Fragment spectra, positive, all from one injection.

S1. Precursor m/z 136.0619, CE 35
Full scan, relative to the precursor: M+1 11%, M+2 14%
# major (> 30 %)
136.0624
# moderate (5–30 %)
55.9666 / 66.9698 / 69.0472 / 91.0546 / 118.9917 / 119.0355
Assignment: Composition C5H6N5+; not identified further. It comes off at 10.5 min.

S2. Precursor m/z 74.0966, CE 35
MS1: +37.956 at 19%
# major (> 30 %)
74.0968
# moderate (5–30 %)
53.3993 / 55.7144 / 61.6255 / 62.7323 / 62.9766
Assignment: Composition C4H12N+; not identified further. A better scan would help confirm this. Much of the strong signal is not assigned to this ion. It comes off at 10.5 min.

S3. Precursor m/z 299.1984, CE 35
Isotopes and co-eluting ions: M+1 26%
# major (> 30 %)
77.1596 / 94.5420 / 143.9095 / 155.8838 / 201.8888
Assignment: Composition C15H32KO3+; not identified further. Another ion of the same compound would help confirm this. Much of the strong signal is not assigned to this ion. It comes off at 10.5 min.

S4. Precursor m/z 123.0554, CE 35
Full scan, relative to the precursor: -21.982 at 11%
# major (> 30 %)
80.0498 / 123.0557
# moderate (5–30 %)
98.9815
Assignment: C6H7N2O+; most likely C6H6N2O as [M+H]+. No structure assigned. A better scan would help confirm this. Confidence 0.80. It comes off at 10.6 min.
Structure candidates for C6H6N2O [M+H]+, most likely first: Nicotinamide, NC(=O)c1cccnc1 (0.43); Isonicotinamide, NC(=O)c1ccncc1 (0.16); 4H-pyrrolo[1,2-e][1,2,5]oxadiazine, C1=NOc2cccn2C1 (0.07); none of these (0.34)
Annotated peaks: 80.0498: C5H6N+ loss of HNCO; 123.0557: C6H7N2O+ precursor

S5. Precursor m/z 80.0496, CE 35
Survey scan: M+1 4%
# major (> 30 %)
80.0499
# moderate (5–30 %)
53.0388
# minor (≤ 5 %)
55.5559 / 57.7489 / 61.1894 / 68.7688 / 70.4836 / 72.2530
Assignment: Composition C5H6N+; not identified further. A better scan would help confirm this. It comes off at 10.6 min.

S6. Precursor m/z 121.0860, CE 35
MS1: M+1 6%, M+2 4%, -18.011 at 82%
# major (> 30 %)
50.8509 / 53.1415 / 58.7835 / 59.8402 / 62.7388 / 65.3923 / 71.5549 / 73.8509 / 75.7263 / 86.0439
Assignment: Best ion formula, uncertain: C5H13O3+. A better scan would help confirm this. Much of the strong signal is not assigned to this ion. It comes off at 10.6 min.

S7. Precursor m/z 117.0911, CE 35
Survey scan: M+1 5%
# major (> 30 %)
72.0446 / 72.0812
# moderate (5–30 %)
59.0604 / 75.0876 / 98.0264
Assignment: C6H13O2+; most likely C6H12O2 as [M+H]+. No structure assigned. Much of the strong signal is not assigned to this ion. It comes off at 10.6 min.

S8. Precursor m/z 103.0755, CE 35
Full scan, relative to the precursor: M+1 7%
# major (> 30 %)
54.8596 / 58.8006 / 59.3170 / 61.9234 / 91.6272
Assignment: Composition C5H11O2+; not identified further. A better scan would help confirm this. Much of the strong signal is not assigned to this ion. It comes off at 10.6 min.

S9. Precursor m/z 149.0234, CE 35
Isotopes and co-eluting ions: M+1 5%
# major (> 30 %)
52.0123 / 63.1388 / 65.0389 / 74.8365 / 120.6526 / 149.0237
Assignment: Composition C8H5O3+; not identified further. A better scan would help confirm this. Much of the strong signal is not assigned to this ion. It comes off at 10.6 min.

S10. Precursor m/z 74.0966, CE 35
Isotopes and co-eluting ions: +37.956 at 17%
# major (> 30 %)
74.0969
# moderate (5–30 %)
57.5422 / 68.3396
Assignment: Composition C4H12N+; not identified further. A better scan would help confirm this. It comes off at 10.6 min.

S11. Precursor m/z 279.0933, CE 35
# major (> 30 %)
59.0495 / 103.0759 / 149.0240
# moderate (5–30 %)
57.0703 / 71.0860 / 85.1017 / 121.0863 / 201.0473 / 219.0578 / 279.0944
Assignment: Best ion formula, uncertain: C18H16OP+. Much of the strong signal is not assigned to this ion. The spectrum may be mixed. It comes off at 10.7 min.

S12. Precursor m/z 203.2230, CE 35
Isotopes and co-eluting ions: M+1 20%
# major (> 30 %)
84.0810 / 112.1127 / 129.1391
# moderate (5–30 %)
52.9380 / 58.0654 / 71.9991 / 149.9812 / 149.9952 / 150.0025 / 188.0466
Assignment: Composition C10H27N4+; not identified further. A better scan would help confirm this. Much of the strong signal is not assigned to this ion. It comes off at 10.7 min.

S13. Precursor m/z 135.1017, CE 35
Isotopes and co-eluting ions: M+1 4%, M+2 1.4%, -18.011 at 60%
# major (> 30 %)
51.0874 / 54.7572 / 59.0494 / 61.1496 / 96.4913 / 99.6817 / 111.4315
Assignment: Composition C6H15O3+; not identified further. A better scan would help confirm this. Much of the strong signal is not assigned to this ion. It comes off at 10.7 min.

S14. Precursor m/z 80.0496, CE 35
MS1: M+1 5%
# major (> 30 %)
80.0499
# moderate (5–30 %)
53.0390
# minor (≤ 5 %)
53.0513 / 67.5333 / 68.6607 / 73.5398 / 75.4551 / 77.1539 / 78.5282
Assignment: Composition C5H6N+; not identified further. A better scan would help confirm this. It comes off at 10.7 min.

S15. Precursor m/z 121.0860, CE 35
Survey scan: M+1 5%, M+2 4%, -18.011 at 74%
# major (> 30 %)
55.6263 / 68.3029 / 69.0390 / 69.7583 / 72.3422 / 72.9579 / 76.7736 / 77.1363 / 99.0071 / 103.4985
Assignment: C5H13O3+; most likely C5H12O3 as [M+H]+. No structure assigned. Much of the strong signal is not assigned to this ion. It comes off at 10.7 min.

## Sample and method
Organism or sample type: Vibrio cholerae
Acquired on: Thermo Fusion Orbitrap
Method: hilic pos
Material: bacterial cells
Strain: N16961 background
Sample: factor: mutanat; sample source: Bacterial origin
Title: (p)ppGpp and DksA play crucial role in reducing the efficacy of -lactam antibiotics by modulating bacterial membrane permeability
